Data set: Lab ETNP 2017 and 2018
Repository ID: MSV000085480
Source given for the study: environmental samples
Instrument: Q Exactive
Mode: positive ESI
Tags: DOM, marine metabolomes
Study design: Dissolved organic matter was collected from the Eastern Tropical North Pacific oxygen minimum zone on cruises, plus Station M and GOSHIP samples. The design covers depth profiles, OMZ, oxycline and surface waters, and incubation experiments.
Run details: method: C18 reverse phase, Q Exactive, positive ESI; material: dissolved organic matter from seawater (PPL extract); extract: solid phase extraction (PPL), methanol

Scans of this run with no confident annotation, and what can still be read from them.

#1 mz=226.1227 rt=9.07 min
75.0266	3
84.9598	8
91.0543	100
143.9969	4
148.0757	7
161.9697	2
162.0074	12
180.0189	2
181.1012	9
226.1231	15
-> Ion formula probably C15H16NO+.
Annotated peaks: 91.0543 C7H7+ (C8H9NO lost); 148.0757 C9H10NO+ (C6H6 lost); 181.1012 C14H13+ (CH3NO lost); 226.1231 C15H16NO+ precursor

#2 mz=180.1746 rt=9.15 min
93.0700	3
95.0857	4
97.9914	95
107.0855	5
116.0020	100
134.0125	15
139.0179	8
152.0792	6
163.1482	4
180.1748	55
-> The ion is C12H22N+. This scan alone may not settle the call. Some main peaks are unassigned, so the spectrum may be mixed.

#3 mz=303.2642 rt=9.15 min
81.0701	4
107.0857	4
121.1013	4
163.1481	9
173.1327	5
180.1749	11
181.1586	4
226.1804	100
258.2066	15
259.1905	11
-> Ion formula probably C16H35N2O3+.
Annotated peaks: 163.1481 C12H19+ (C4H16N2O3 lost); 226.1804 C13H24NO2+ (C3H11NO lost); 258.2066 C14H28NO3+ (C2H7N lost)

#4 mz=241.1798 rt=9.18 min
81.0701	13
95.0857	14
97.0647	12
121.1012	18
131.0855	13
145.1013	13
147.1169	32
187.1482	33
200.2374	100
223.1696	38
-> The ion is C14H25O3+.
Annotated peaks: 81.0701 C6H9+ (C8H16O3 lost); 95.0857 C7H11+ (C7H14O3 lost); 97.0647 C6H9O+ (C8H16O2 lost); 121.1012 C9H13+ (C5H12O3 lost); 131.0855 C10H11+ (C4H14O3 lost); 145.1013 C11H13+ (C3H12O3 lost); 147.1169 C11H15+ (C3H10O3 lost); 187.1482 C14H19+ (3 H2O lost); 223.1696 C14H23O2+ (H2O lost)

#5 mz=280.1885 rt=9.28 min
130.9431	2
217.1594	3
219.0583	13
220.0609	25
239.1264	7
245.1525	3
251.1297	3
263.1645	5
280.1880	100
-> The ion is C14H27NNaO3+. This ion alone may not settle the call.

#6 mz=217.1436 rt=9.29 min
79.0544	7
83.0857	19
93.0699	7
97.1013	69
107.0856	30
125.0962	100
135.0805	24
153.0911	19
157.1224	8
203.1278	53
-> Likely Dimethyl azelate, COC(=O)CCCCCCCC(=O)OC (C11H20O4, [M+H]+). Likely class: Fatty Acyls.
Annotated peaks: 79.0544 C6H7+ (C5H14O4 lost); 83.0857 C6H11+ (C5H10O4 lost); 93.0699 C7H9+ (C4H12O4 lost); 97.1013 C7H13+ (C4H8O4 lost); 107.0856 C8H11+ (C3H10O4 lost); 125.0962 C8H13O+ (C3H8O3 lost); 135.0805 C9H11O+ (C2H10O3 lost); 153.0911 C9H13O2+ (C2H8O2 lost); 157.1224 C9H17O2+ (piece *CCCCCCCC(=O)OC); 203.1278 C10H19O4+ (CH2 lost)
Chance of each structure for C11H20O4 [M+H]+: 0.71 Dimethyl azelate, COC(=O)CCCCCCCC(=O)OC; 0.04 10-Methoxy-10-oxodecanoic acid, COC(=O)CCCCCCCCC(=O)O; 0.25 something else

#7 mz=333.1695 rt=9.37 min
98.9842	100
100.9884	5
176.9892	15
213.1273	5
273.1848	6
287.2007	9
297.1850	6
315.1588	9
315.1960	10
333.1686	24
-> The ion is C19H25O5+. This scan alone may not settle the call. Some main peaks are unassigned, so the spectrum may be mixed.

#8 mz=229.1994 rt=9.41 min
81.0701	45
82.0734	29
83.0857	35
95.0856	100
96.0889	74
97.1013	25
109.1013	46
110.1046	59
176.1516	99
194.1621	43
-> The ion is C13H26NO2+. What was isolated is the M+1 isotope of that ion.

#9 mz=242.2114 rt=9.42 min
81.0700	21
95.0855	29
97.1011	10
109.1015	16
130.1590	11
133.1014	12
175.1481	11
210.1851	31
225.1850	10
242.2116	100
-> [M+H]+ of C14H27NO2; a weak lead is methyl (Z)-13-aminotridec-8-enoate, COC(=O)CCCCCCC=CCCCCN or something close to it.
Annotated peaks: 81.0700 C6H9+ (C8H19NO2 lost); 95.0855 C7H11+ (C7H17NO2 lost); 97.1011 C7H13+ (C7H15NO2 lost); 109.1015 C8H13+ (C6H15NO2 lost); 130.1590 C8H20N+ (C6H8O2 lost); 133.1014 C10H13+ (C4H15NO2 lost); 175.1481 C13H19+ (CH9NO2 lost); 210.1851 C13H24NO+ (CH4O lost); 225.1850 C14H25O2+ (NH3 lost); 242.2116 C14H28NO2+ precursor
Chance of each structure for C14H27NO2 [M+H]+: 0.52 methyl (Z)-13-aminotridec-8-enoate, COC(=O)CCCCCCC=CCCCCN; 0.48 something else

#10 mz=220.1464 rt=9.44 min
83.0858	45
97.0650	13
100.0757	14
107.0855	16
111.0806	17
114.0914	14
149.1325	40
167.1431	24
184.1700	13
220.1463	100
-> [M+H]+ of C11H22ClNO; a weak lead is 11-chloroundecanamide, NC(=O)CCCCCCCCCCCl or something close to it.
Annotated peaks: 83.0858 C6H11+ (C5H12ClNO lost); 97.0650 C6H9O+ (C5H14ClN lost); 100.0757 C5H10NO+ (C6H13Cl lost); 107.0855 C8H11+ (C3H12ClNO lost); 111.0806 C7H11O+ (C4H12ClN lost); 114.0914 C6H12NO+ (C5H11Cl lost); 184.1700 C11H22NO+ (HCl lost); 220.1463 C11H23ClNO+ precursor
Chance of each structure for C11H22ClNO [M+H]+: 0.56 11-chloroundecanamide, NC(=O)CCCCCCCCCCCl; 0.44 something else

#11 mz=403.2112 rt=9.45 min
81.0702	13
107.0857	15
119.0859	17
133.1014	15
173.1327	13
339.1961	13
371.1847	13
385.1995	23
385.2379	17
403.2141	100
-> The ion is C23H31O6+.
Annotated peaks: 81.0702 C6H9+; 107.0857 C8H11+; 119.0859 C9H11+; 133.1014 C10H13+; 173.1327 C13H17+; 339.1961 C22H27O3+ (CH2O2 + H2O lost); 371.1847 C22H27O5+ (CH4O lost); 403.2141 C23H31O6+ precursor

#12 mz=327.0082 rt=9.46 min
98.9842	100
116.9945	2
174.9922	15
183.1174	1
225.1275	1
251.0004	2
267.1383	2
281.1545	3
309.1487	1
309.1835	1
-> Ion formula probably C9H19Cl3O4P+.
Chance of each structure for C9H18Cl3O4P [M+H]+: 0.38 Tris(2-chloropropyl) phosphate, CC(Cl)COP(=O)(OCC(C)Cl)OCC(C)Cl; 0.17 Tris(1-chloro-2-propyl)phosphate, CC(CCl)OP(=O)(OC(C)CCl)OC(C)CCl; 0.06 bis(1-chloropropan-2-yl) 2-chloropropyl phosphate, CC(Cl)COP(=O)(OC(C)CCl)OC(C)CCl; 0.04 1-chloropropan-2-yl bis(2-chloropropyl) phosphate, CC(Cl)COP(=O)(OCC(C)Cl)OC(C)CCl; 0.04 Tris(3-chloropropyl) phosphate, O=P(OCCCCl)(OCCCCl)OCCCCl; 0.31 something else

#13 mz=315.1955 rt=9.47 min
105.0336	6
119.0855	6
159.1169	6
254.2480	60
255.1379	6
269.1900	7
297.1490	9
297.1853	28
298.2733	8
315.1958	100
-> The ion is C20H27O3+.

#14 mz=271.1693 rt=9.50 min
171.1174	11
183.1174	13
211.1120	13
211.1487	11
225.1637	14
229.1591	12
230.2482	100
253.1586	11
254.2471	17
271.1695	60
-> The ion is C18H23O2+.

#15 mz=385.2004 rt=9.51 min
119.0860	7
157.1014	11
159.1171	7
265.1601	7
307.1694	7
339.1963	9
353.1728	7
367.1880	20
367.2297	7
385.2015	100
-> Ion formula probably C23H29O5+.
Annotated peaks: 119.0860 C9H11+; 157.1014 C12H13+; 159.1171 C12H15+; 307.1694 C21H23O2+ (C2H6O3 lost); 339.1963 C22H27O3+ (CH2O2 lost); 385.2015 C23H29O5+ precursor
